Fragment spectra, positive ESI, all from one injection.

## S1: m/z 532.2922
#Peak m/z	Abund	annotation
126.0244	100
145.1048	18	C8H17S+
148.0065	19	C4H6NO3S+
159.1199	17	C9H19S+
185.1342	17	C14H17+
196.0322	34
199.1508	26
208.0656	72	C7H14NO4S+
211.1527	32	C13H23S+
225.1645	21	C17H21+
227.1442	24	C16H19O+
253.1602	18	C18H21O+
253.1940	16	C19H25+
255.2060	16
274.1098	26
293.2257	23
335.2360	89	C24H31O+
336.2443	18
351.2293	17
353.2401	20
460.2465	44
478.2616	34
-> Best ion formula, uncertain: C26H46NO8S+. (p = 0.80). Eluted at 3.7 min.
Chance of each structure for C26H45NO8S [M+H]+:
  0.10 CC(CCC(=O)NCCS(=O)(=O)O)C1CCC2(O)C3C(O)CC4CC(O)CC(O)C4(C)C3CCC12C
  0.10 CC(CCC(=O)NCCS(=O)(=O)O)C1CCC2C3C(O)CC4C(O)C(O)CCC4(C)C3CC(O)C12C
  0.80 something else

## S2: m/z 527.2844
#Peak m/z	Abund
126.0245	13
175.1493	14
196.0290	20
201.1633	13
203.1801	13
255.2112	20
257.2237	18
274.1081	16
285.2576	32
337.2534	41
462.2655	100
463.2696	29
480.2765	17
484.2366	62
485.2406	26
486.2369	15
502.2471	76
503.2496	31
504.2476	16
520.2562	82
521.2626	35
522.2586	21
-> Best ion formula, uncertain: C27H43O10+. A better scan would help confirm this. Eluted at 3.9 min.

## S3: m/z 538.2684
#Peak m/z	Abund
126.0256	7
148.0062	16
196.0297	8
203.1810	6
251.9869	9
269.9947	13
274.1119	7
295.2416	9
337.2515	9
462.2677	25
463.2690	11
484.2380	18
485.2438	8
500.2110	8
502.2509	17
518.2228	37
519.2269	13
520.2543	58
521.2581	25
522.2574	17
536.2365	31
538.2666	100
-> Neutral losses: 2 H2O to 502.2509, 3 H2O to 484.2380. Eluted at 3.9 min.

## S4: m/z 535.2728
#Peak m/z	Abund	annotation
126.0257	16
196.0299	24
203.1817	8	C15H23+
208.0653	10
255.2114	13
257.2272	13
269.9957	17
274.1100	21
285.2565	18
295.2409	10
337.2509	30
338.2541	9
462.2665	92
463.2687	32
464.2647	10
480.2768	16
484.2388	9
500.2120	24
502.2536	11
518.2231	100
519.2260	27
520.2531	28
-> Best ion formula, uncertain: C27H44NaO7S+. This ion alone may not settle the call. (p = 0.61). Eluted at 3.9 min.

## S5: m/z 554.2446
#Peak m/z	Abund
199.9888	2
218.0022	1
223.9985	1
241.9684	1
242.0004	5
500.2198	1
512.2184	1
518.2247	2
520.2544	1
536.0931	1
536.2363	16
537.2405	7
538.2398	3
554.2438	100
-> Neutral losses: H2O to 536.2363, 2 H2O to 518.2247. Eluted at 3.9 min.

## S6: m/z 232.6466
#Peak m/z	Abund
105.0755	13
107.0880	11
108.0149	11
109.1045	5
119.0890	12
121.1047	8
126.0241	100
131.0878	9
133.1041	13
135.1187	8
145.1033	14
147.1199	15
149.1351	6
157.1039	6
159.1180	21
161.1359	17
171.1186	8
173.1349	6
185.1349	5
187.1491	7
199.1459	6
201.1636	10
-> Not annotated. Eluted at 4.1 min.

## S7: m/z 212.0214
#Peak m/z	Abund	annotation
124.0234	5	C6H6NS+ (C3H4OS lost)
135.0147	9
136.0233	6	C7H6NS+ (*c1nc2ccccc2s1)
165.9807	21
167.9958	100	C7H6NS2+ (C2H4O lost)
168.9965	9
169.9918	8
194.0094	23	C9H8NS2+ (H2O lost)
212.0180	4
-> Likely 2-(1,3-benzothiazol-2-ylsulfanyl)ethanol, OCCSc1nc2ccccc2s1 (C9H9NOS2, [M+H]+). Class: Benzothiazoles. (p = 0.73). Eluted at 4.1 min.
Chance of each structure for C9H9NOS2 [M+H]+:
  0.73 2-(1,3-benzothiazol-2-ylsulfanyl)ethanol, OCCSc1nc2ccccc2s1
  0.03 1-(1,3-benzothiazol-2-ylsulfanyl)ethanol, CC(O)Sc1nc2ccccc2s1
  0.03 2-(2,1-benzothiazol-3-ylsulfanyl)ethanol, OCCSc1snc2ccccc12
  0.21 something else

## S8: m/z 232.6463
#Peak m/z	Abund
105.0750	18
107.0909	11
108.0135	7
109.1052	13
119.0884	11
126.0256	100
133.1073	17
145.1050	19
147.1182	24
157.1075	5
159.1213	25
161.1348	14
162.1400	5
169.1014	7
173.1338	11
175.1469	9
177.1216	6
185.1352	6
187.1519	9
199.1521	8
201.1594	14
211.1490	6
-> Unknown. Eluted at 4.6 min.

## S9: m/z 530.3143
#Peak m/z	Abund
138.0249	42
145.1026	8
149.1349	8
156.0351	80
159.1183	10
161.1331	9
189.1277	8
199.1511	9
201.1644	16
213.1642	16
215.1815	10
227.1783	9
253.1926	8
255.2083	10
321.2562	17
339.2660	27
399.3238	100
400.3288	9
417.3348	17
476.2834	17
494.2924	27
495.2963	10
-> Composition C27H48NO7S+; not identified further. A better scan would help confirm this. Some main peaks are unassigned, so the spectrum may be mixed. Eluted at 4.7 min.

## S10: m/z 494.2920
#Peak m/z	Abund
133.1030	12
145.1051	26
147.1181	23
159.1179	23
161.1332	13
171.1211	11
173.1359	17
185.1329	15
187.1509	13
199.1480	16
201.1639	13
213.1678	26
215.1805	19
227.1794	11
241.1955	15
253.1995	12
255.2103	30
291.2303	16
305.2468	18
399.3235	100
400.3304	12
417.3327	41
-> By mass alone: 161.1332 C12H17+, 159.1179 C12H15+, 147.1181 C11H15+. Eluted at 4.7 min.

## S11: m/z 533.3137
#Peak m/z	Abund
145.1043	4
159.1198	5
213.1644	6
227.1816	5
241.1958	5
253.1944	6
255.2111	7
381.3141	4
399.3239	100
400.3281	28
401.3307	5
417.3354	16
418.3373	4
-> Composition C27H49O8S+; not identified further. Some main peaks are unassigned, so the spectrum may be mixed. Eluted at 4.7 min.

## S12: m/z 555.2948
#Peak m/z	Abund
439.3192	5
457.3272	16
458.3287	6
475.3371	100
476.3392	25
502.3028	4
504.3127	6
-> Ion C27H48NaO8S+, likely [M+Na]+ of C27H48O8S; structure open. Eluted at 4.8 min.

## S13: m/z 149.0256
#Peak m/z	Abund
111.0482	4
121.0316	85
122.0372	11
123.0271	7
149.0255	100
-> Candidate ion formulas, none certain: C5H9O3S+ (35% of fragment height). Neutral losses: CO to 121.0316. Eluted at 4.9 min.

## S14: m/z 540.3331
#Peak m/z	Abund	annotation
126.0260	65
131.0883	30	C7H15S+
133.1034	23
145.1031	40	C11H13+
147.1185	25	C11H15+
148.0069	46	C4H6NO3S+
159.1177	62	C12H15+
171.1185	23	C13H15+
173.1333	33	C13H17+
185.1314	32
199.1503	34	C15H19+
213.1643	42	C16H21+
215.1794	23	C16H23+
225.1659	23	C17H21+
227.1837	26	C14H27S+
241.1960	29	C18H25+
253.1871	26
351.3056	23	C26H39+
379.2986	75	C27H39O+
504.3105	100
505.3182	43
538.2576	29
-> Composition C29H50NO6S+; not identified further. (p = 0.99). Eluted at 4.9 min.
Chance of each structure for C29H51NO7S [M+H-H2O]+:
  0.26 CC(CCCC(C)C1CCC2C3C(O)CC4CC(O)CCC4(C)C3CC(O)C12C)C(=O)NCCS(=O)(=O)O
  0.74 something else

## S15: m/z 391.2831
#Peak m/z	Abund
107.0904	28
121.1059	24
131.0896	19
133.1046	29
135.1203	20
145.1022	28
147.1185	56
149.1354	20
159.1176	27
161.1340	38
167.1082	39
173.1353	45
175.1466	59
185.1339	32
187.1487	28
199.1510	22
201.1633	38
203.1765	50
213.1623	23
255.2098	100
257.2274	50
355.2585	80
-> Ion C24H39O4+, likely [M+H]+ of C24H38O4; structure open. Eluted at 4.9 min.

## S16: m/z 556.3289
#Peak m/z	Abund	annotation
126.0263	65
145.1043	36	C8H17S+
159.1180	40	C12H15+
161.1358	34	C9H21S+
187.1499	34	C14H19+
201.1651	49	C15H21+
213.1665	60
215.1812	57	C16H23+
227.1787	31	C17H23+
236.0604	60	C8H14NO5S+
253.1943	62	C19H25+
255.2113	53	C19H27+
281.2272	37	C21H29+
321.2574	59
335.1840	65	C19H27O5+
343.3000	37	C24H39O+
379.2940	39
475.3437	47	C29H47O5+ (H3NO2S lost)
502.2999	88	C29H44NO4S+ (3 H2O lost)
503.3052	31
504.3152	100
554.2469	33
-> Ion C29H50NO7S+, likely [M+H]+ of C29H49NO7S; structure open. A better scan would help confirm this. (p = 0.78). Eluted at 5.0 min.
Chance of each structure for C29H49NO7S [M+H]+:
  0.20 CC(C(=O)CCC(C)C1CCC2C3C(O)CC4CC(O)CCC4(C)C3CCC12C)C(=O)NCCS(=O)(=O)O (in silico)
  0.80 something else

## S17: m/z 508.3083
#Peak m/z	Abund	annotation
126.0269	71
133.1055	33	C7H17S+
145.1011	40	C11H13+
147.1211	30	C8H19S+
159.1187	39	C12H15+
161.1348	33
173.1313	30
175.1496	24	C13H19+
178.0558	33
187.1486	32	C14H19+
199.1505	48	C15H19+
201.1628	47	C15H21+
213.1614	46
215.1789	36	C16H23+
227.1787	68	C17H23+
234.0834	74
236.0964	51	C9H18NO4S+
241.1916	27
255.2107	100	C19H27+
309.2566	32	C23H33+
365.2841	44	C26H37O+
490.2979	40	C28H44NO4S+ (H2O lost)
-> Best ion formula, uncertain: C28H46NO5S+. (p = 0.80). Eluted at 5.0 min.

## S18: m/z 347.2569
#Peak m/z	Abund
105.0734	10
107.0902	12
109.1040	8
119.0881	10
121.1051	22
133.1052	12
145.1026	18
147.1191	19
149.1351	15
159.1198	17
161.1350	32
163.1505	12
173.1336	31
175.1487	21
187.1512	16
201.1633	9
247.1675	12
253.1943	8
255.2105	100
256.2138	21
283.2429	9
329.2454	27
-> Composition C22H35O3+; not identified further. This ion alone may not settle the call. Eluted at 5.1 min.

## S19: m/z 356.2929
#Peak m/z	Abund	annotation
95.0915	41
105.0738	40
109.1046	65
119.0872	39	C9H11+
121.1055	48
133.1027	47	C10H13+
135.1179	50	C10H15+
145.1041	56
147.1194	85
149.1350	40
159.1177	54	C12H15+
161.1344	69	C12H17+
173.1368	52
175.1154	43
175.1489	59	C13H19+
177.1299	65
189.1662	48	C14H21+
201.1650	100	C15H21+
215.1798	94	C16H23+
321.2570	53	C24H33+ (H2O + NH3 lost)
339.2654	85
356.2950	56	precursor
-> Best ion formula, uncertain: C24H38NO+. Possibly formed in the source. (p = 0.88). Eluted at 5.1 min.

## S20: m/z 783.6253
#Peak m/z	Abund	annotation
147.1256	6
161.1338	10	C12H17+
175.1519	10
191.1371	6
194.1493	6
201.1686	15
215.1808	6	C16H23+
229.1586	7	C16H21O+
322.2629	5
339.2745	18
340.2661	6	C23H34NO+
356.1925	6
356.2298	9
356.2904	100
357.2161	5
357.2921	28
374.3069	14	C24H40NO2+
392.3270	6
462.2641	7
464.2754	9
490.2955	5
502.2644	6
-> Best ion formula, uncertain: C48H83N2O6+. This ion alone may not settle the call. (p = 0.65). Eluted at 5.1 min.

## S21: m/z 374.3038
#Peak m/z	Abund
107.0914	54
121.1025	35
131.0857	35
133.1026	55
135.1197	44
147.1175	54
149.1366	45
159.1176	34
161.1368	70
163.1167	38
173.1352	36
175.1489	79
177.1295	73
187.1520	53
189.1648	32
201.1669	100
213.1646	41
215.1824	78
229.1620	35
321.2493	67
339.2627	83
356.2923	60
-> Best ion formula, uncertain: C24H40NO2+. This ion alone may not settle the call. Some main peaks are unassigned, so the spectrum may be mixed. Eluted at 5.1 min.

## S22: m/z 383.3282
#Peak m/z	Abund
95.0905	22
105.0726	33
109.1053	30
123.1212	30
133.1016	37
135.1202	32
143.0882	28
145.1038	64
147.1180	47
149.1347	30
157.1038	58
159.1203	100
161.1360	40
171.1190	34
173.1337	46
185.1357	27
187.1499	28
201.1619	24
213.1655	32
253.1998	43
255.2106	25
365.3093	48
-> Composition C27H43O+; not identified further. Some main peaks are unassigned, so the spectrum may be mixed. Eluted at 5.1 min.

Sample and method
Source given for the study: animalia
Acquired on: maXis
Preparation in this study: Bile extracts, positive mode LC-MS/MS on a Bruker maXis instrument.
Material: bile
Method: positive mode LC-MS/MS, maXis
Dataset: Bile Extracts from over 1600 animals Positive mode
Tags: Bile Acids, Animals, Bile Salts
Repository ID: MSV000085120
